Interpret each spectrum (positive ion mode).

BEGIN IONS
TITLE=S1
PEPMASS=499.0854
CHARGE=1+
269.0768 999
231.0139 394
406.1367 327 C19H22N2O8+•
178.0632 106
388.1284 101
234.0633 85
205.0602 43 C10H9N2O3+
271.0086 42
45.0325 40
141.0287 37
341.1120 33
165.0294 32
221.0688 31
248.0567 30
195.0094 29
241.9922 27
81.0326 26
251.0649 25
END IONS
Ion formula probably C20H23N2O9S2+. Observed at 197 s.
Ranked candidates for C20H22N2O9S2 [M+H]+: Pretrichodermamide A, COc1ccc(C2SSC34CC5(O)C(O)C=CC(O)C5ON3C(=O)C2NC4=O)c(O)c1OC (0.45) | other (0.55)

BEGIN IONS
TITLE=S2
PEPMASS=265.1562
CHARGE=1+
120.0803 999 C8H10N+
103.0539 390 C8H7+
72.0802 364 C4H10N+
55.0534 185 C4H7+
91.0530 84 C7H7+
93.0691 83 C7H9+
121.0825 30
77.0384 25
118.0627 25
56.9646 17
159.0453 17
140.0245 15
51.0227 11
103.9691 10
END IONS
Tentatively Phenylalanylvaline, CC(C)C(NC(=O)C(N)Cc1ccccc1)C(=O)O or a related isomer (C14H20N2O3, [M+H]+). Observed at 189 s.
Ranked candidates for C14H20N2O3 [M+H]+: Phenylalanylvaline, CC(C)C(NC(=O)C(N)Cc1ccccc1)C(=O)O (0.58) | other (0.42)

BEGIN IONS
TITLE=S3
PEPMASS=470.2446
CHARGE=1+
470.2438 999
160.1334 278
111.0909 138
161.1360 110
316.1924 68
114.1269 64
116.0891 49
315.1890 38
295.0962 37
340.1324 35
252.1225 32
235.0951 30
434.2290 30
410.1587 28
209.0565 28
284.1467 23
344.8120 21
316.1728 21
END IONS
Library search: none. No confident formula. Fragments with one fitting formula: 160.1334 C8H18NO2+, 114.1269 C7H16N+, 111.0909 C6H11N2+. Observed at 207 s.

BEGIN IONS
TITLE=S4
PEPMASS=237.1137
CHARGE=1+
133.1012 999 C10H13+
201.0914 711 C13H13O2+
163.0227 416
219.1007 376 C13H15O3+
237.1124 366 C13H17O4+ precursor
142.0571 290
145.1003 286 C11H13+
195.9125 265
129.0551 250 C6H9O3+
121.1009 241 C9H13+
105.0688 214 C8H9+
191.1068 205 C12H15O2+
134.0575 189
131.0849 176 C10H11+
173.0987 167
228.1367 163
201.9423 152
173.0579 104
END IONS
Ion C13H17O4+, likely [M+H]+ of C13H16O4; structure open. Observed at 189 s.

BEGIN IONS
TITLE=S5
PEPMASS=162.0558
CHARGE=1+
89.0385 999 C7H5+
116.0484 270 C8H6N+
63.0218 143 C5H3+
65.0381 82 C5H5+
43.0167 77 C2H3O+
75.0227 67
68.9967 63 C3HO2+
77.0383 61 C6H5+
92.0484 37
144.0442 35
101.0378 33
90.0335 24
162.0542 23 C9H8NO2+ precursor
126.0338 21
100.0188 21
115.0551 14
94.0650 12
116.8524 10
END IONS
[M+H]+ of C9H7NO2; best candidate, uncertain: 2,4-Quinolinediol, Oc1cc(O)c2ccccc2n1. Observed at 196 s.
Ranked candidates for C9H7NO2 [M+H]+: 2,4-Quinolinediol, Oc1cc(O)c2ccccc2n1 (0.60) | 2,8-Quinolinediol, O=c1ccc2cccc(O)c2[nH]1 (0.04) | other (0.36)

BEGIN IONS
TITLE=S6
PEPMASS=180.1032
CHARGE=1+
69.0337 999 C4H5O+
162.0927 892
43.0532 795 C3H7+
134.0965 400 C9H12N+
94.0628 398
120.0794 362 C8H10N+
110.0949 308
124.0748 256 C7H10NO+
67.0530 231 C5H7+
110.0609 169 C6H8NO+
147.0005 163
119.0719 162 C8H9N+•
120.9535 151
81.0698 110 C6H9+
152.1057 92 C9H14NO+
144.0799 88 C10H10N+
152.0334 72
180.1032 69 C10H14NO2+ precursor
END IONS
Ion C10H14NO2+, likely [M+H]+ of C10H13NO2; structure open. Observed at 206 s.

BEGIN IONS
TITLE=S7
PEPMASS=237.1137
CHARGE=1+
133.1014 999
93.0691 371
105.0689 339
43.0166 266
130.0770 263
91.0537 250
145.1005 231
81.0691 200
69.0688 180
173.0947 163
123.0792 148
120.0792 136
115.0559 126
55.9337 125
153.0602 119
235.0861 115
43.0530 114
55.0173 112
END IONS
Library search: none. Ranked ion formulas (unconfirmed): C13H17O4+ (score 0.74, explains 80%). The first would be C13H16O4 as [M+H]+. If C13H17O4+: fragment formulas: 173.0947 C12H13O+, 145.1005 C11H13+, 133.1014 C10H13+, 123.0792 C8H11O+, 105.0689 C8H9+, 93.0691 C7H9+, 91.0537 C7H7+, 81.0691 C6H9+, 69.0688 C5H9+, 55.0173 C3H3O+, 43.0530 C3H7+, 43.0166 C2H3O+. Mass differences fit C5H8O4 to 105.0689, C6H10O4 to 91.0537. Observed at 189 s.

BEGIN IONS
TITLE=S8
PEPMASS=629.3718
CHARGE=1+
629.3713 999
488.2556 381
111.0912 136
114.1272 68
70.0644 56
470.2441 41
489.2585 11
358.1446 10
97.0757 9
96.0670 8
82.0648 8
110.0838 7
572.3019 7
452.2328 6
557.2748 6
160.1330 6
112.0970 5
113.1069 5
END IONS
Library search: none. No confident formula. Fragments with one fitting formula: 114.1272 C7H16N+, 111.0912 C6H11N2+, 70.0644 C4H8N+. Observed at 207 s.

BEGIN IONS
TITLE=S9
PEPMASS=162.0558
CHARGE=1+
89.0383 999 C7H5+
116.0487 323 C8H6N+
65.0380 107 C5H5+
63.0227 92 C5H3+
77.0382 71 C6H5+
92.0487 67 C6H6N+
68.9969 46 C3HO2+
144.0441 34
90.0339 24
94.0643 19
100.0177 19
51.0221 17
101.0381 14
126.0338 12
75.0220 12
120.0436 10
END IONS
[M+H]+ of C9H7NO2; best candidate, uncertain: 2,4-Quinolinediol, Oc1cc(O)c2ccccc2n1. Likely class: Quinolines and derivatives. Observed at 190 s.
Ranked candidates for C9H7NO2 [M+H]+: 2,4-Quinolinediol, Oc1cc(O)c2ccccc2n1 (0.61) | 2,8-Quinolinediol, O=c1ccc2cccc(O)c2[nH]1 (0.04) | other (0.35)

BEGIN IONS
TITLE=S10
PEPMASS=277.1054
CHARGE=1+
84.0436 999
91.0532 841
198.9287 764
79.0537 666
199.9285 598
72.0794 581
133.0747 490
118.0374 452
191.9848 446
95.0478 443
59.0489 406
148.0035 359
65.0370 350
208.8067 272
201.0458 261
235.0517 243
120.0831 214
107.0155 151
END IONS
Ion formula C13H18NaO5+; adduct and structure open. Another ion of the same compound would help confirm this. Some main peaks are unassigned, so the spectrum may be mixed. Observed at 188 s.

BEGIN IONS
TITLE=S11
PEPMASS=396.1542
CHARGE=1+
70.0656 999 C4H8N+
69.0686 803 C5H9+
312.0073 612
98.0599 521 C5H8NO+
249.0857 408 C12H13N2O4+
106.0273 352
203.0634 350 C5H12N2NaO5+
181.0868 322 C11H12NNa+•
139.0404 233
72.0792 229
225.0880 180 C13H14NaO2+
141.0568 177 C10H7N+•
56.0499 175 C3H6N+
41.0382 158 C3H5+
122.0961 130 C8H12N+
192.0088 116
117.0095 106
85.1184 101
END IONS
Ion C19H23N3NaO5+, likely [M+Na]+ of C19H23N3O5; structure open. A better scan would help confirm this. Observed at 195 s.
Ranked candidates for C19H23N3O5 [M+Na]+: O=C1CCC(C(=O)N2CCCC2C(=O)NC(Cc2ccccc2)C(=O)O)N1 (in silico) (0.13) | other (0.87)

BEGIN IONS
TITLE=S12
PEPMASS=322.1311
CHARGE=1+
322.1289 999 C16H20NO6+ precursor
250.1076 554 C13H16NO4+
166.0866 459 C9H12NO2+
186.0919 384 C12H12NO+
304.1173 303 C16H18NO5+
276.1230 165 C15H18NO4+
204.1026 118 C12H14NO2+
258.1119 84 C15H16NO3+
232.0957 80 C13H14NO3+
139.0392 63 C7H7O3+
111.0420 55
103.0529 37 C8H7+
120.0803 31 C8H10N+
286.1088 31
294.1345 28 C15H20NO5+
87.0996 27
84.0435 27 C4H6NO+
43.0170 26 C2H3O+
END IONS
Ion C16H20NO6+, likely [M+H]+ of C16H19NO6; structure open. Observed at 196 s.

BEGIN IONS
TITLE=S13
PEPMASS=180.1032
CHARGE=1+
41.0379 999 C3H5+
43.0532 546 C3H7+
77.0382 377 C6H5+
80.0492 360 C5H6N+
65.0375 253 C5H5+
118.0643 241 C8H8N+
69.0334 228 C4H5O+
82.0653 220 C5H8N+
70.0639 192 C4H8N+
94.0650 176 C6H8N+
55.0534 171 C4H7+
67.0531 158 C5H7+
91.0536 152 C7H7+
68.0486 130 C4H6N+
104.0486 129 C7H6N+
53.0382 126 C4H5+
55.0174 122 C3H3O+
79.0535 107 C6H7+
END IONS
Ion C10H14NO2+, likely [M+H]+ of C10H13NO2; structure open. Observed at 201 s.

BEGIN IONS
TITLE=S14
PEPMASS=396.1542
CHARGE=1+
98.9747 999
74.0236 977 C2H4NO2+
72.0797 927 C4H10N+
234.1061 721
86.0964 661 C5H12N+
221.0727 641
141.0450 564 C9H5N2+
199.0610 450
168.0569 414 C12H8O+•
132.0440 373 C8H6NO+
120.0785 287 C6H11NNa+
249.0854 261
84.0434 248 C4H6NO+
315.0929 133 C14H16N2NaO5+
84.0814 105 C5H10N+
74.0557 96
210.0919 77 C14H12NO+
98.9951 55 C4N2Na+
END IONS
Ion C19H23N3NaO5+, likely [M+Na]+ of C19H23N3O5; structure open. A better scan would help confirm this. Observed at 198 s.
Ranked candidates for C19H23N3O5 [M+Na]+: O=C1CCC(C(=O)N2CCCC2C(=O)NC(Cc2ccccc2)C(=O)O)N1 (in silico) (0.13) | other (0.87)

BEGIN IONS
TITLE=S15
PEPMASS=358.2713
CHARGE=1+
199.1805 999 C11H23N2O+
227.1758 817 C12H23N2O2+
86.0962 450 C5H12N+
358.2694 177 C18H36N3O4+ precursor
245.1849 80 C12H25N2O3+
70.0641 49 C4H8N+
183.1206 43
274.0699 40
295.2326 33
326.0511 31
329.8188 28
257.1850 27
217.0968 21
83.0483 20
298.1772 18
162.0541 18
356.7461 16
228.2568 15
END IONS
Ion C18H36N3O4+, likely [M+H]+ of C18H35N3O4; structure open. Observed at 192 s.
Ranked candidates for C18H35N3O4 [M+H]+: Leu-leu-leu, CC(C)CC(N)C(=O)NC(CC(C)C)C(=O)NC(CC(C)C)C(=O)O (0.15) | Ile-Ile-Ile, CCC(C)C(N)C(=O)NC(C(=O)NC(C(=O)O)C(C)CC)C(C)CC (0.04) | other (0.81)

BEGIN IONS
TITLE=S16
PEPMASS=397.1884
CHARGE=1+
397.1869 999 C21H25N4O4+ precursor
241.0856 550 C15H13O3+
98.0590 245 C5H8NO+
115.0849 69
380.1617 69 C21H22N3O4+
55.0532 56 C4H7+
114.1014 46 C5H12N3+
60.0546 33
355.1652 32 C20H23N2O4+
338.1362 30
145.0631 27
374.6790 25
208.9863 25
218.1272 21
242.0930 20
351.9906 19
337.1539 18
84.0434 14
END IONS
Ion C21H25N4O4+, likely [M+H]+ of C21H24N4O4; structure open. Observed at 203 s.

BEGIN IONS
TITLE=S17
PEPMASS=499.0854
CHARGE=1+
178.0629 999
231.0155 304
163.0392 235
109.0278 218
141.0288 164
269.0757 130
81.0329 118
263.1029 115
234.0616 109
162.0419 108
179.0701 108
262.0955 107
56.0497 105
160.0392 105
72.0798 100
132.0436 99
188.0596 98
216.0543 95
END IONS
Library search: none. No confident formula. Fragments with one fitting formula: 141.0288 C5H5N2O3+, 72.0798 C4H10N+, 56.0497 C3H6N+. Observed at 197 s.

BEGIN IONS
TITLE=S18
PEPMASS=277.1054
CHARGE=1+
123.0440 999 C7H7O2+
147.0423 704 C7H8NaO2+
55.0532 589 C4H7+
115.0519 455
190.0611 428 C11H10O3+•
142.0645 423
68.9970 399 C3HO2+
72.0795 361
119.0485 335 C8H7O+
165.0536 290 C9H9O3+
84.0456 275
174.0299 270
93.0694 268 C7H9+
148.0456 244
77.0384 214 C6H5+
110.0280 202
137.1075 202
117.0321 176 C8H5O+
END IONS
Ion C13H18NaO5+, likely [M+Na]+ of C13H18O5; structure open. Another ion of the same compound would help confirm this. Observed at 191 s.

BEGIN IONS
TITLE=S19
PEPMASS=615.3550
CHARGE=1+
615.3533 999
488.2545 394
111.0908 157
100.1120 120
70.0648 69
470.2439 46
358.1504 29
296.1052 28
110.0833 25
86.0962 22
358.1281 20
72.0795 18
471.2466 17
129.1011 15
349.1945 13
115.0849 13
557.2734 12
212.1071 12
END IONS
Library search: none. No confident formula. Fragments with one fitting formula: 111.0908 C6H11N2+, 100.1120 C6H14N+, 86.0962 C5H12N+, 70.0648 C4H8N+. Often a marker: 70.0648 (proline immonium); isomers are possible. Observed at 200 s.

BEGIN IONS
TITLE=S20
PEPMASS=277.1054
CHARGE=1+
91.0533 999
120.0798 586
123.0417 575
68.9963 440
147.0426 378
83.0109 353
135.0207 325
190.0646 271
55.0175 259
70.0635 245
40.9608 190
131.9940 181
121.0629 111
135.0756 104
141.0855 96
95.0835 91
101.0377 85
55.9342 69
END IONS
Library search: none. No confident formula. Fragments with one fitting formula: 120.0798 C8H10N+, 101.0377 C8H5+, 91.0533 C7H7+, 55.0175 C3H3O+. Often a marker: 120.0798 (phenylalanine immonium), 91.0533 (benzyl or tropylium); isomers are possible. Observed at 190 s.

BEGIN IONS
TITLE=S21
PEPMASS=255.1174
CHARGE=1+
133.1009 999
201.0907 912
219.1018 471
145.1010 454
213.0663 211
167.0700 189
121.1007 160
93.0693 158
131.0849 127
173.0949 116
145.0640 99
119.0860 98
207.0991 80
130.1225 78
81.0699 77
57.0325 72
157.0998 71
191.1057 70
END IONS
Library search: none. No confident formula. Fragments with one fitting formula: 145.1010 C11H13+, 133.1009 C10H13+, 131.0849 C10H11+, 121.1007 C9H13+, 119.0860 C9H11+, 93.0693 C7H9+, 81.0699 C6H9+, 57.0325 C3H5O+. Observed at 188 s.

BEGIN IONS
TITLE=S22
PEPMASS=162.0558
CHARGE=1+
89.0384 999 C7H5+
116.0489 385 C8H6N+
65.0382 107 C5H5+
63.0227 98 C5H3+
77.0382 75 C6H5+
68.9969 67 C3HO2+
92.0490 59 C6H6N+
90.0335 42 C6H4N+
144.0443 28
126.0337 27
101.0379 27
94.0650 24
51.0223 21
99.0227 20
75.0225 15
100.0169 13
66.0329 11
END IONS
[M+H]+ of C9H7NO2; best candidate, uncertain: 2,4-Quinolinediol, Oc1cc(O)c2ccccc2n1. Likely class: Quinolines and derivatives. Observed at 191 s.
Ranked candidates for C9H7NO2 [M+H]+: 2,4-Quinolinediol, Oc1cc(O)c2ccccc2n1 (0.61) | 2,8-Quinolinediol, O=c1ccc2cccc(O)c2[nH]1 (0.04) | other (0.35)

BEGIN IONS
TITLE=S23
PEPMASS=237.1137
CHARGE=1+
91.0533 999 C7H7+
105.0693 427 C8H9+
103.0529 409 C8H7+
77.0387 406 C6H5+
79.0543 345 C6H7+
117.0676 337
55.0534 327 C4H7+
115.0544 253 C9H7+
131.0849 212 C10H11+
93.0692 208 C7H9+
122.0820 150
41.0384 130 C3H5+
53.0376 129 C4H5+
221.1200 120
122.1416 109
68.0501 99
202.9353 93
58.0654 89
END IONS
Ion C13H17O4+, likely [M+H]+ of C13H16O4; structure open. Observed at 189 s.

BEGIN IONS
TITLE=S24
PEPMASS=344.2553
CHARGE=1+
86.0963 999 C5H12N+
72.0801 760 C4H10N+
44.0490 121 C2H6N+
43.0536 72 C3H7+
55.0535 71 C4H7+
126.0102 47
57.0695 42 C4H9+
70.0651 32
57.0558 22
79.0535 21
128.0539 21
200.0695 19
199.0977 16
133.1025 14
97.0753 14
END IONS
Tentatively Val-Leu-Ile, CCC(C)C(NC(=O)C(CC(C)C)NC(=O)C(N)C(C)C)C(=O)O or a related isomer (C17H33N3O4, [M+H]+). Observed at 187 s.

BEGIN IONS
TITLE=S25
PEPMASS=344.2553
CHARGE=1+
86.0962 999 C5H12N+
185.1652 777 C10H21N2O+
72.0802 635 C4H10N+
156.0810 98 C11H10N+
213.1597 91 C11H21N2O2+
111.0424 61
231.1697 37
201.0928 34
132.1019 33
150.0543 33
227.1044 29
299.0974 29
108.9590 27
46.9937 26
293.0813 26
70.0632 23
186.1692 22
128.1063 22
END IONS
Tentatively Val-Leu-Ile, CCC(C)C(NC(=O)C(CC(C)C)NC(=O)C(N)C(C)C)C(=O)O or a related isomer (C17H33N3O4, [M+H]+). Observed at 187 s.
Ranked candidates for C17H33N3O4 [M+H]+: Val-Ile-Ile, CCC(C)C(NC(=O)C(NC(=O)C(N)C(C)C)C(C)CC)C(=O)O (0.06) | Val-Ile-Leu, CCC(C)C(NC(=O)C(N)C(C)C)C(=O)NC(CC(C)C)C(=O)O (0.04) | Val-Leu-Ile, CCC(C)C(NC(=O)C(CC(C)C)NC(=O)C(N)C(C)C)C(=O)O (0.03) | other (0.87)

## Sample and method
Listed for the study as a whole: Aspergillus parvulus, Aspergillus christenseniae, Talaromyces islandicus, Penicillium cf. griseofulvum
MS platform: 6545 Q-TOF LC/MS
Study: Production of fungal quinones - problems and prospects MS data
